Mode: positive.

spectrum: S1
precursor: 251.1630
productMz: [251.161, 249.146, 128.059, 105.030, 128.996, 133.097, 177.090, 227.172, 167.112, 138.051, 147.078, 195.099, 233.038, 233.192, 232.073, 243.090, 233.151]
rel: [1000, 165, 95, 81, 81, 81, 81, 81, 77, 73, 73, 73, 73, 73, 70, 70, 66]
Best ion formula, uncertain: C15H23O3+. A better scan would help confirm this. Retention time: 3.8 min.

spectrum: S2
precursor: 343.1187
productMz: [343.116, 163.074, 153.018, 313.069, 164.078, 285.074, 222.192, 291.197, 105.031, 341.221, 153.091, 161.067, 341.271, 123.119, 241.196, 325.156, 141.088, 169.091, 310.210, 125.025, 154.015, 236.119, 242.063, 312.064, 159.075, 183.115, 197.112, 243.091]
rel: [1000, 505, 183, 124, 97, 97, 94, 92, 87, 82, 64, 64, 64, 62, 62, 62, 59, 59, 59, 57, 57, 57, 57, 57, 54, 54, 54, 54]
Best ion formula, uncertain: C19H19O6+. A better scan would help confirm this. Retention time: 4.4 min.

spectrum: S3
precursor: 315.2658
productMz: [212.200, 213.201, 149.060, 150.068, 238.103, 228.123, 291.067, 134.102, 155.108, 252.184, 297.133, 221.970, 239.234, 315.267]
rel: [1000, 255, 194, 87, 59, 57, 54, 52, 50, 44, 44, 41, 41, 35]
Composition C17H35N2O3+; not identified further. A better scan would help confirm this. (p = 0.93). Retention time: 4.0 min.
Structure candidates for C17H34N2O3 [M+H]+, most likely first: 2-[3-(decanoylamino)propyl-dimethylazaniumyl]acetate, CCCCCCCCCC(=O)NCCC[N+](C)(C)CC(=O)[O-], p=43%; none of these, p=57%

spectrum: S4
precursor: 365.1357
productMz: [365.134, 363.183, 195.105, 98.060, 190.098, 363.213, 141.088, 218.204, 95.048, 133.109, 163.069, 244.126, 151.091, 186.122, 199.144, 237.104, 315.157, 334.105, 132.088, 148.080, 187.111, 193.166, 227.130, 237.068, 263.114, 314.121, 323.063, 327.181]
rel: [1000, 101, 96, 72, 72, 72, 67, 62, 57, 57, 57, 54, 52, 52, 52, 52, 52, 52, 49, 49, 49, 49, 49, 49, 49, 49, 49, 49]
Best ion formula, uncertain: C20H22NaO5+. This ion alone may not settle the call. Retention time: 4.4 min.

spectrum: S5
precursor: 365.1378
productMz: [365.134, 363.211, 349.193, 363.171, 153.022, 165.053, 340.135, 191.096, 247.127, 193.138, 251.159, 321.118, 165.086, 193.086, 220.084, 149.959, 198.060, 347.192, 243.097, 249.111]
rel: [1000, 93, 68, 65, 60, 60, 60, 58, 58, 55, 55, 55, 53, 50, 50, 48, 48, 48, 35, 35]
Best ion formula, uncertain: C20H22NaO5+. This ion alone may not settle the call. Retention time: 3.9 min.

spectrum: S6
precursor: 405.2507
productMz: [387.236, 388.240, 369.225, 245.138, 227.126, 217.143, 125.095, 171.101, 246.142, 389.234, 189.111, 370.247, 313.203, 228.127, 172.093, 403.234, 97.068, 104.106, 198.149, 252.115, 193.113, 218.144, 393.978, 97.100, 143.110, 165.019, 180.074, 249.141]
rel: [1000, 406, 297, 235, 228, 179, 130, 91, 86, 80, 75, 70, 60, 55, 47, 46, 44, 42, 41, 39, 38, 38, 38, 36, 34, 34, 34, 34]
Fragments: 387.236 C20H35O7+, 369.225 C20H33O6+. Best ion formula, uncertain: C20H37O8+. Retention time: 4.1 min.

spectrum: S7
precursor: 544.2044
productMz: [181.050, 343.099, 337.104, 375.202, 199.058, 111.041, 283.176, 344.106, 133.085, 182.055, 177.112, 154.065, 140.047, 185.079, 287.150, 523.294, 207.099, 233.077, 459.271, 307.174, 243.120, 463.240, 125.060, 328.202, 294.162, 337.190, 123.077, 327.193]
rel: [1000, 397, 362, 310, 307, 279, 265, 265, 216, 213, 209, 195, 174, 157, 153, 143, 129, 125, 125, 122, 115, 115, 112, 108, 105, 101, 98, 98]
Best ion formula, uncertain: C24H34NO13+. A better scan would help confirm this. (p = 0.84). Retention time: 3.2 min.

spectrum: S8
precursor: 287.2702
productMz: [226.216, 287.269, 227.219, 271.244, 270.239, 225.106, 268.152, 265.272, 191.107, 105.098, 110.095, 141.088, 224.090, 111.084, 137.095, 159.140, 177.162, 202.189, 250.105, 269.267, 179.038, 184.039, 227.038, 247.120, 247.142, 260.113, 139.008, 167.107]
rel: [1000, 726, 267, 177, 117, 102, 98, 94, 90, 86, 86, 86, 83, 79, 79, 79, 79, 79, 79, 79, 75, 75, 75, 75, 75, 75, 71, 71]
Fragments: 270.239 C16H32NO2+, 226.216 C14H28NO+, 177.162 C13H21+, 137.095 C9H13O+, 110.095 C7H12N+. Best ion formula, uncertain: C16H35N2O2+. (p = 0.59). Retention time: 4.4 min.
Structure candidates for C16H34N2O2 [M+H]+, most likely first: N-[2-(2-hydroxyethylamino)ethyl]dodecanamide, CCCCCCCCCCCC(=O)NCCNCCO, p=15%; none of these, p=85%

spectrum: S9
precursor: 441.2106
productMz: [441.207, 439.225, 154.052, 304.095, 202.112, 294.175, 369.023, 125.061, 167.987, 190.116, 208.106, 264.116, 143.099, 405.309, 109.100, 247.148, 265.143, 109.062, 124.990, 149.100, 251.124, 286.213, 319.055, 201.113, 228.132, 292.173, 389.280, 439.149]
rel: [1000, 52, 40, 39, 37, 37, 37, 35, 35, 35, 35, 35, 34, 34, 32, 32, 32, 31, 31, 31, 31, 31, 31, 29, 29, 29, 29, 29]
Best ion formula, uncertain: C20H34NaO9+. This ion alone may not settle the call. Retention time: 4.0 min.

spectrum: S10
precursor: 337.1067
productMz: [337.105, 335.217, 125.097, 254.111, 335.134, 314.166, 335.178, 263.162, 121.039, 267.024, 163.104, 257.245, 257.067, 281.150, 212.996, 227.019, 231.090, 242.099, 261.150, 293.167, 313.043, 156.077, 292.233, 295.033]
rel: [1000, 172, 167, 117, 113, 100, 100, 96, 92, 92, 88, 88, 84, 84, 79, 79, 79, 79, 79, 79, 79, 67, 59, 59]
Best ion formula, uncertain: C18H18NaO5+. This ion alone may not settle the call. Retention time: 4.3 min.

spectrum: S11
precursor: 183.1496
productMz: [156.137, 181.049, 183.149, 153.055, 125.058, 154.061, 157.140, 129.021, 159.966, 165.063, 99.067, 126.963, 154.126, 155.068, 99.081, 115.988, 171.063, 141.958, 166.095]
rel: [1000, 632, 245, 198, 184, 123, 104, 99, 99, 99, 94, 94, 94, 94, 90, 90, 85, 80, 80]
Best ion formula, uncertain: C10H19N2O+. A better scan would help confirm this. Retention time: 3.2 min.

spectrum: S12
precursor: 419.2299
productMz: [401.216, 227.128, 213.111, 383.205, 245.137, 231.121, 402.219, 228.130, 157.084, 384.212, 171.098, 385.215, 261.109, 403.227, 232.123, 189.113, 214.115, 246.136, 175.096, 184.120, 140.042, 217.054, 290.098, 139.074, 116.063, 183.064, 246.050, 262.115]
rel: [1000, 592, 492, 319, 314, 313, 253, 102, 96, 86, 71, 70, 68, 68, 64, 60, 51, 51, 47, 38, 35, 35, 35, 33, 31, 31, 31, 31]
Best ion formula, uncertain: C20H35O9+. Retention time: 4.1 min.

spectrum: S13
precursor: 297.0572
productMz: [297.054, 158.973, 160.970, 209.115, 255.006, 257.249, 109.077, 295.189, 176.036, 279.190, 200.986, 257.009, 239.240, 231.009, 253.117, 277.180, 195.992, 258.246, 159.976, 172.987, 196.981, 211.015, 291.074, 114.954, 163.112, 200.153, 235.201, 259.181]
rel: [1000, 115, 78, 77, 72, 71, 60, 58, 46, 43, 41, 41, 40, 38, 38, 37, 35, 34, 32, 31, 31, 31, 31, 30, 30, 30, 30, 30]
Best ion formula, uncertain: C14H15Cl2N2O+. Retention time: 3.8 min.

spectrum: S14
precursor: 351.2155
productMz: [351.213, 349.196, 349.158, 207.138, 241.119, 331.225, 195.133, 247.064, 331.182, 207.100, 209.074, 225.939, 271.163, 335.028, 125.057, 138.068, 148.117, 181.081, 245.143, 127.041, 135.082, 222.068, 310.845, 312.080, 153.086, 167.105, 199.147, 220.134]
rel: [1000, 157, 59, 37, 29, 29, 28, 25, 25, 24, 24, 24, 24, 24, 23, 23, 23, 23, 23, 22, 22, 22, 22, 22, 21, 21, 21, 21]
Best ion formula, uncertain: C18H32NaO5+. This ion alone may not settle the call. Retention time: 3.7 min.

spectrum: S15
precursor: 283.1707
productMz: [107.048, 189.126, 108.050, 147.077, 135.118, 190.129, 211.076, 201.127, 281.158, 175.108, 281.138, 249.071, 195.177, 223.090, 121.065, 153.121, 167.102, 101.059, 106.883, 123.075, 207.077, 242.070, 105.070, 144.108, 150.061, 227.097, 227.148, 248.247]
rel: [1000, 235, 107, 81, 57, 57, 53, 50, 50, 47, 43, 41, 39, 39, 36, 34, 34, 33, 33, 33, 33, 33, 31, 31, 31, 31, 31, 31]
Best ion formula, uncertain: C19H23O2+. (p = 0.76). Retention time: 3.6 min.

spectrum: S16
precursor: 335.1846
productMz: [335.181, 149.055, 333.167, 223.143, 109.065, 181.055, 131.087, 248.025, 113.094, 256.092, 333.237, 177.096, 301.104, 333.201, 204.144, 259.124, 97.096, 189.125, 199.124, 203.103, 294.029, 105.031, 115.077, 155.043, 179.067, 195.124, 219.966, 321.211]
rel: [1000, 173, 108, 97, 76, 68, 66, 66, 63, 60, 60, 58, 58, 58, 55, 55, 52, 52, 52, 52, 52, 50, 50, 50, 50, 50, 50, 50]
Best ion formula, uncertain: C17H28NaO5+. This ion alone may not settle the call. Retention time: 3.8 min.

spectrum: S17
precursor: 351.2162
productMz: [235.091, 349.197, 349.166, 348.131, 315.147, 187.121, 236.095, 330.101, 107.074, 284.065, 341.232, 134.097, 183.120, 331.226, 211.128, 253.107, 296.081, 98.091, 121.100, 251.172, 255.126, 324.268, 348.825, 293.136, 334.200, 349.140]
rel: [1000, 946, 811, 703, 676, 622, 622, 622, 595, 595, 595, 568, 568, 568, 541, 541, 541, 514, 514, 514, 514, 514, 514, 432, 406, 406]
Best ion formula, uncertain: C20H31O5+. A better scan would help confirm this. Retention time: 3.4 min.

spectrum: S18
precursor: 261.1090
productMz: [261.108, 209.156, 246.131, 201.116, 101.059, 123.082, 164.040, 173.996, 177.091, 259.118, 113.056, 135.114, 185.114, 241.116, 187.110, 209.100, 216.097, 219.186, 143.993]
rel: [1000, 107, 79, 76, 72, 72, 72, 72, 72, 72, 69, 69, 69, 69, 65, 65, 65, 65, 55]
Composition C13H18NaO4+; not identified further. This ion alone may not settle the call. Retention time: 3.9 min.

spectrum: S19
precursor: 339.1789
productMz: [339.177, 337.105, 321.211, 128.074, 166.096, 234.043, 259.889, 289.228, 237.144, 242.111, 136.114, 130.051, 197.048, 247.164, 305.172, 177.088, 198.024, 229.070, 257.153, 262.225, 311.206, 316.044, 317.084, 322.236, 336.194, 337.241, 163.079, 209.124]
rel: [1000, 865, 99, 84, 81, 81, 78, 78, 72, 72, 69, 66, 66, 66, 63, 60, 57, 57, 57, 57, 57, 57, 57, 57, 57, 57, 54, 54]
Best ion formula, uncertain: C16H28NaO6+. This ion alone may not settle the call. Retention time: 4.5 min.

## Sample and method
Source: Homo sapiens
Mass spectrometer: maXis
Preparation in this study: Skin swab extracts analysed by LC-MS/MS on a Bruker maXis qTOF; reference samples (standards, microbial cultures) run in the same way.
Sample metadata: material: skin swab
Dataset: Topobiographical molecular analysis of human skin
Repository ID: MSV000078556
